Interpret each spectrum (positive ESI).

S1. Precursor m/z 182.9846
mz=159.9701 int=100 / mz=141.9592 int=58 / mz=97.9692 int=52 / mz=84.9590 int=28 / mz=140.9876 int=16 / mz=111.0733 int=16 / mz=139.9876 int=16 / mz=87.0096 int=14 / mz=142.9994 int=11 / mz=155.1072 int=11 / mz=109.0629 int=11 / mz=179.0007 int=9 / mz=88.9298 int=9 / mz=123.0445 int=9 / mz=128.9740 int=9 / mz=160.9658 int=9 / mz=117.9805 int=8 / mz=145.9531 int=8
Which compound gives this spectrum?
Likely inorganic or metal-containing ion. (p = 0.65). Observed at 2.3 min.

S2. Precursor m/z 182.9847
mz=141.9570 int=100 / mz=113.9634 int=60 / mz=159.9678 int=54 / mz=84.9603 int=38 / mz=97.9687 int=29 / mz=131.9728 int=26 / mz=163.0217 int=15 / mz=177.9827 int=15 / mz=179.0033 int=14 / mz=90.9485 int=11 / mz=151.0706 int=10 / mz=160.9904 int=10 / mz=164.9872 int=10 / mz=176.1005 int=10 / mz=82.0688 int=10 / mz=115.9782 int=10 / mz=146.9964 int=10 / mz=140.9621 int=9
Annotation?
Likely inorganic or metal-containing ion. (p = 0.65). Observed at 2.3 min.

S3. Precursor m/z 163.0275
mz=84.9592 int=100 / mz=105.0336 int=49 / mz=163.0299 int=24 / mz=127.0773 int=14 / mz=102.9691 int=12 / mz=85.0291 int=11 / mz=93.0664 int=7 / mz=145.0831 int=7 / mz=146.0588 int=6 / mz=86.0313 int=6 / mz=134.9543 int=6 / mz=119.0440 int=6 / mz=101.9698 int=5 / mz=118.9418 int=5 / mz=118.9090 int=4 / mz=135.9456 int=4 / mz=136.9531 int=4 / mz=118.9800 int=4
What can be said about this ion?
Likely inorganic or metal-containing ion. (p = 0.80). Observed at 2.1 min.

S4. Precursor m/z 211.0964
mz=149.0598 int=100 (C9H9O2+ loss of C2H6O2) / mz=105.0313 int=55 / mz=211.0942 int=16 (C11H15O4+ precursor) / mz=187.0102 int=10 / mz=147.1224 int=8 / mz=175.0846 int=8 / mz=99.0359 int=8 / mz=104.0573 int=8 / mz=115.0370 int=7 / mz=138.0504 int=7 / mz=150.0580 int=7 / mz=186.0473 int=7 / mz=146.0227 int=7 / mz=176.0685 int=7 / mz=117.0265 int=7 / mz=125.1212 int=7 / mz=146.9974 int=7 / mz=147.9845 int=7
Which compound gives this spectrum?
Likely formula C11H14O4 ([M+H]+, ion C11H15O4+). (p = 0.83). Observed at 2.3 min.
Structure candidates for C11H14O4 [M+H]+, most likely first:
0.38 2-(2-Hydroxyethoxy)ethyl benzoate, O=C(OCCOCCO)c1ccccc1
0.62 other

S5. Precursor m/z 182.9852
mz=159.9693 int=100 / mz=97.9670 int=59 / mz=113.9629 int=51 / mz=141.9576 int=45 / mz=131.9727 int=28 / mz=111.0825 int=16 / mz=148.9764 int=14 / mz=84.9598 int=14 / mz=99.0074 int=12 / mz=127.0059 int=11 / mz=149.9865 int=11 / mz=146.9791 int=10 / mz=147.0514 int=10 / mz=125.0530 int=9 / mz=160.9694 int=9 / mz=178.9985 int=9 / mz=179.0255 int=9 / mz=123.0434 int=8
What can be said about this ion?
Likely inorganic or metal-containing ion. This scan alone may not settle the call. (p = 0.78). Observed at 2.3 min.

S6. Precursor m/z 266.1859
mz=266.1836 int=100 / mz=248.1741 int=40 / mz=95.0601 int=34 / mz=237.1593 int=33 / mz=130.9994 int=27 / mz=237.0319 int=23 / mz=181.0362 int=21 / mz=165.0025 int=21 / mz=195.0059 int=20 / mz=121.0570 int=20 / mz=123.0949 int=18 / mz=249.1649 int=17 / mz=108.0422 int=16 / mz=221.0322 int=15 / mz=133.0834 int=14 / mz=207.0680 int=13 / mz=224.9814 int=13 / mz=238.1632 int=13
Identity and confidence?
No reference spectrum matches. No confident formula. Losses from the precursor: H2O to 248.1741. Low-mass fragments fit 95.0601 C5H7N2+. Observed at 2.1 min.

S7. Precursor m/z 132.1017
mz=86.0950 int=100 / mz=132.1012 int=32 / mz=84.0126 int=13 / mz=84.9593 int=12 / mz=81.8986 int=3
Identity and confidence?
Best ion formula, uncertain: C6H14NO2+. Observed at 2.2 min.

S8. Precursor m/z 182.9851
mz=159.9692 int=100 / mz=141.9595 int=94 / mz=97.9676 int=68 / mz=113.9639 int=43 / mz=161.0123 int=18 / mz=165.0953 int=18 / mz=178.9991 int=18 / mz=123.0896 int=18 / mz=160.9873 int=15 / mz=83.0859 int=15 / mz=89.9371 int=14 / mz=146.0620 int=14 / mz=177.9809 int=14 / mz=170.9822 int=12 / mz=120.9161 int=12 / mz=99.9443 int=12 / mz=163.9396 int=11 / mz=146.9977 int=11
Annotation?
Likely inorganic or metal-containing ion. This scan alone may not settle the call. (p = 0.78). Observed at 2.3 min.

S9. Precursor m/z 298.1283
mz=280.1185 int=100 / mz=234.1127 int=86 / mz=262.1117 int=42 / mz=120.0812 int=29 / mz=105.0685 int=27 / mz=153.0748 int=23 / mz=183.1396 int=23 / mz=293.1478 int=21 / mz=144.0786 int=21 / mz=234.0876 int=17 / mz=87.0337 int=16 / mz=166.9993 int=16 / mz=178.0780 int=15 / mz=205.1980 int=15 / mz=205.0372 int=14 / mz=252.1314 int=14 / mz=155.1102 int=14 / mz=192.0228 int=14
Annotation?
Best ion formula, uncertain: C14H20NO6+. Observed at 2.1 min.

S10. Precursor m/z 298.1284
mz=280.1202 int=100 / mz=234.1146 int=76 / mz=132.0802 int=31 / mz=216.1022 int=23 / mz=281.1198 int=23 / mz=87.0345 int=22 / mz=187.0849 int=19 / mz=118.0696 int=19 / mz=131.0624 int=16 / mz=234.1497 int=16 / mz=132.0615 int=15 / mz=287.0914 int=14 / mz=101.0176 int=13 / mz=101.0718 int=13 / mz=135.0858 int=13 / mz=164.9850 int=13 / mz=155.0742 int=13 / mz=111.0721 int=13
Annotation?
Ion formula C14H20NO6+; adduct and structure open. This scan alone may not settle the call. Observed at 2.1 min.

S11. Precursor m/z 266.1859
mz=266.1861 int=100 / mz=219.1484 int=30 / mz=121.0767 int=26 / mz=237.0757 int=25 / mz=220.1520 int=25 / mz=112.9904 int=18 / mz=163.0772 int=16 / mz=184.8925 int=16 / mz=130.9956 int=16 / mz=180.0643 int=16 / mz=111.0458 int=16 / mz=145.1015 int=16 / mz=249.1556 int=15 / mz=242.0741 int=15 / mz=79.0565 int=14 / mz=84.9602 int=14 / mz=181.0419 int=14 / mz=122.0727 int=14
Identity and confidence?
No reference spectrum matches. No confident formula. Observed at 2.2 min.

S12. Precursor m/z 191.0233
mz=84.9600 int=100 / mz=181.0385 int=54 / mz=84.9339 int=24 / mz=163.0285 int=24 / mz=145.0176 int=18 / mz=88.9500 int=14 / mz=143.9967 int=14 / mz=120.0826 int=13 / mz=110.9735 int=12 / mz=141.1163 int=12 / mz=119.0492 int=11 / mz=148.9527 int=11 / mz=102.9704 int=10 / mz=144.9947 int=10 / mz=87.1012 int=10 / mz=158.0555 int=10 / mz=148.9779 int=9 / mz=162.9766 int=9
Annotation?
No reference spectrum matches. No confident formula. Losses from the precursor: CO to 163.0285, CH2O2 to 145.0176. Observed at 2.3 min.

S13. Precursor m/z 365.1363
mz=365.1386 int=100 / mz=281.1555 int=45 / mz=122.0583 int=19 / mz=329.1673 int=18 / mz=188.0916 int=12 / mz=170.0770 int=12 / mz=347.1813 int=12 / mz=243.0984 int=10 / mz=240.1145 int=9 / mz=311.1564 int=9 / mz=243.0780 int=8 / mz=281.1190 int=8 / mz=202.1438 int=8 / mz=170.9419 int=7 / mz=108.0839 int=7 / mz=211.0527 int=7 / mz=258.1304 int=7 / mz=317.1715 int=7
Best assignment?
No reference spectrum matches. No confident formula. Observed at 2.1 min.

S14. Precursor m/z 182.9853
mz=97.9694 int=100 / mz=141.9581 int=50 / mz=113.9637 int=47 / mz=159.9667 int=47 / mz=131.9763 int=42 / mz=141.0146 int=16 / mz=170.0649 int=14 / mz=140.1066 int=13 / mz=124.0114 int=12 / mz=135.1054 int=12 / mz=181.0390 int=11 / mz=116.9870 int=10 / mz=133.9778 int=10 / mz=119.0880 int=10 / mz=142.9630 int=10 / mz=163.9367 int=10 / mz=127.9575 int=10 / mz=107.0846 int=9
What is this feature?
Likely inorganic or metal-containing ion. (p = 0.65). Observed at 2.3 min.

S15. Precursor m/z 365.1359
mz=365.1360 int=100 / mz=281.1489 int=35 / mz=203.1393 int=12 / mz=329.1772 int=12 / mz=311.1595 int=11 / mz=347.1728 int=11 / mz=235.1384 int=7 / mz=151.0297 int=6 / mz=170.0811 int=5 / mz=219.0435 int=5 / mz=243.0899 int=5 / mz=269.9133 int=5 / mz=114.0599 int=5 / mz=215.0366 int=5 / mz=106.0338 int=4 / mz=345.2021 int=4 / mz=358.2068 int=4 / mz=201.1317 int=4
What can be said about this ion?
Best ion formula, uncertain: C20H22NaO5+. This scan alone may not settle the call. Observed at 2.1 min.

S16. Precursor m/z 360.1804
mz=163.0753 int=100 (C10H11O2+) / mz=105.0342 int=11 (C7H5O+) / mz=323.1613 int=9 / mz=164.0787 int=8 / mz=295.0953 int=7 / mz=321.2029 int=6 / mz=86.0601 int=5 (C4H8NO+) / mz=233.0735 int=5 / mz=244.9672 int=5 / mz=251.1866 int=5 / mz=243.1409 int=5 / mz=256.0552 int=5 / mz=113.9726 int=5 / mz=127.0063 int=5 / mz=178.0852 int=5 (C10H12NO2+) / mz=180.1191 int=5 / mz=302.0352 int=5 / mz=174.9413 int=4
Identity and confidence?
Best ion formula, uncertain: C20H26NO5+. (p = 0.83). Observed at 2.2 min.

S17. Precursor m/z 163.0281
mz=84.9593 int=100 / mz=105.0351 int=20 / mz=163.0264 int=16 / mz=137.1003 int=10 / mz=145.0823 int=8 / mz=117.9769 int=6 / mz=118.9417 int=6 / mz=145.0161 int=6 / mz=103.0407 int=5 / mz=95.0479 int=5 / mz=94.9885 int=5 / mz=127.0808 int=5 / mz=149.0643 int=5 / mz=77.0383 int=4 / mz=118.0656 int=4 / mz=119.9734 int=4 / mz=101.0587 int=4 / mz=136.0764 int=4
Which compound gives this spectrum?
Likely inorganic or metal-containing ion. (p = 0.80). Observed at 2.0 min.

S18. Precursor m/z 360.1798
mz=163.0758 int=100 (C10H11O2+) / mz=105.0329 int=43 (C7H5O+) / mz=323.1663 int=11 / mz=164.0803 int=11 / mz=87.1033 int=8 / mz=327.9968 int=8 / mz=191.0064 int=7 / mz=251.0791 int=6 / mz=285.1555 int=6 / mz=343.1443 int=6 / mz=293.0814 int=6 / mz=106.0371 int=6 / mz=86.0956 int=5 / mz=197.1347 int=5 / mz=291.1208 int=5 / mz=135.0554 int=5 / mz=229.1213 int=5 (C15H17O2+) / mz=213.1578 int=5
Identity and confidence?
Tentatively Di(propylene glycol) dibenzoate, CC(COCC(C)OC(=O)c1ccccc1)OC(=O)c1ccccc1 or a related isomer (C20H22O5, [M+NH4]+). (p = 0.58). Observed at 2.2 min.
Structure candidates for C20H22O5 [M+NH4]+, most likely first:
0.22 Di(propylene glycol) dibenzoate, CC(COCC(C)OC(=O)c1ccccc1)OC(=O)c1ccccc1
0.04 3-(2-benzoyloxypropoxy)propyl benzoate, CC(COCCCOC(=O)c1ccccc1)OC(=O)c1ccccc1
0.74 other

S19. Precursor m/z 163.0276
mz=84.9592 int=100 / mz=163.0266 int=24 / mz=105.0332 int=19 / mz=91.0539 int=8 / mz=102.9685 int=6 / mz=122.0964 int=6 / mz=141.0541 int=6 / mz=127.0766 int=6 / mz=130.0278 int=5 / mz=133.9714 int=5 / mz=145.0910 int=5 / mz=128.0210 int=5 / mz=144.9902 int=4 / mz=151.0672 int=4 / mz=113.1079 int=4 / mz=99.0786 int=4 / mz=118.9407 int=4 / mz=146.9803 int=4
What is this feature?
Likely inorganic or metal-containing ion. This scan alone may not settle the call. (p = 0.78). Observed at 2.2 min.

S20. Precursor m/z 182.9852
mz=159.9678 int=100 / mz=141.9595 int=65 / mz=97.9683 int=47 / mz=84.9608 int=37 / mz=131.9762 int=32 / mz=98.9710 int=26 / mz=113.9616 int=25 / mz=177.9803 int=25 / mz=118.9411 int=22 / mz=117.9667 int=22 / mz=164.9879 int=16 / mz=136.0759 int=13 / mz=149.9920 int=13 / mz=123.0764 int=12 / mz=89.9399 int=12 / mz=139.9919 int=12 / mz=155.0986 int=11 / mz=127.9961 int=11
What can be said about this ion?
Likely inorganic or metal-containing ion. This scan alone may not settle the call. (p = 0.78). Observed at 2.2 min.

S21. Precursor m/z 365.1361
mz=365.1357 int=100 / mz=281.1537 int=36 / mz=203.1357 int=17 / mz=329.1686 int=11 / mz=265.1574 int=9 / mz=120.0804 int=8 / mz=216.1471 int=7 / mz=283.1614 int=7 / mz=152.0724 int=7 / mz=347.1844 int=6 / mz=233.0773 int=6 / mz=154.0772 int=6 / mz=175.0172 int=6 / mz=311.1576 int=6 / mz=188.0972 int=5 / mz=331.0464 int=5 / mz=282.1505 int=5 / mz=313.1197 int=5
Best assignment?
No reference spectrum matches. No confident formula. Low-mass fragments fit 120.0804 C8H10N+. Possible markers: 120.0804 (phenylalanine immonium). Observed at 2.1 min.

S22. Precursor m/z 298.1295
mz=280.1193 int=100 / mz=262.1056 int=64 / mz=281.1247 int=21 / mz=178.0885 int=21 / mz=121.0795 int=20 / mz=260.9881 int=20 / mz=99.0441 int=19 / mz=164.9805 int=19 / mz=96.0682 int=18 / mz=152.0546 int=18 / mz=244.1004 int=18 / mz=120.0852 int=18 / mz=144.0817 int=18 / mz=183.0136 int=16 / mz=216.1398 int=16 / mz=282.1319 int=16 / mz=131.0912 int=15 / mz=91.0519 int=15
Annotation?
Ion formula C14H20NO6+; adduct and structure open. This scan alone may not settle the call. Observed at 2.1 min.

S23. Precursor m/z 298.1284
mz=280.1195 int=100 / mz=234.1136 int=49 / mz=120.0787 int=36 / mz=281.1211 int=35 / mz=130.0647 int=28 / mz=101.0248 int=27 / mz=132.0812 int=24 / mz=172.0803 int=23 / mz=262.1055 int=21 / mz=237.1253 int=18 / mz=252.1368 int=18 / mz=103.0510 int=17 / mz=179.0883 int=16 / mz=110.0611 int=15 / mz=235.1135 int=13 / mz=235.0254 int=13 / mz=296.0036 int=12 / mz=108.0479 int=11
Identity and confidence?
Best ion formula, uncertain: C14H20NO6+. Observed at 2.1 min.

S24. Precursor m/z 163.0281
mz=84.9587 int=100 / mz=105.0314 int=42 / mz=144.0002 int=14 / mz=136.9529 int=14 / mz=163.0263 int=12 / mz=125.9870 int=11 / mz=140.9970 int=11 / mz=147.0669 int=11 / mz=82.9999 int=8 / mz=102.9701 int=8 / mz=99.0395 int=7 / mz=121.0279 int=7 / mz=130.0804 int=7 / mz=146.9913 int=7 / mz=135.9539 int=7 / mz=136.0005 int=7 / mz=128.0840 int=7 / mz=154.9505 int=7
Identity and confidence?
Likely inorganic or metal-containing ion. This scan alone may not settle the call. (p = 0.78). Observed at 2.1 min.

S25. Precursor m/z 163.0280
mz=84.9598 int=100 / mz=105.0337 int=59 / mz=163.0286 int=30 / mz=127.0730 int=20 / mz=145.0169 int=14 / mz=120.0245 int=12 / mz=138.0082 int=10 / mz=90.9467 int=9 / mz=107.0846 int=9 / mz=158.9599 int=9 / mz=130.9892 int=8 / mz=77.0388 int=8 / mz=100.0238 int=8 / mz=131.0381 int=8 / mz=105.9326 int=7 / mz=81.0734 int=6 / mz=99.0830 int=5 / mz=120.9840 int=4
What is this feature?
Likely inorganic or metal-containing ion. This scan alone may not settle the call. (p = 0.78). Observed at 2.1 min.

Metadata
Sample origin: Homo sapiens
MS platform: maXis
Preparation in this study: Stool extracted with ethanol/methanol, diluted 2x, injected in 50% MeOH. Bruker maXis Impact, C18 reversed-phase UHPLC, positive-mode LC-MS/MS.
Material: stool
Clinical group: born by C-section
Treatment: antibiotic use within <6 months
Extract: 90% EtOH
Dataset: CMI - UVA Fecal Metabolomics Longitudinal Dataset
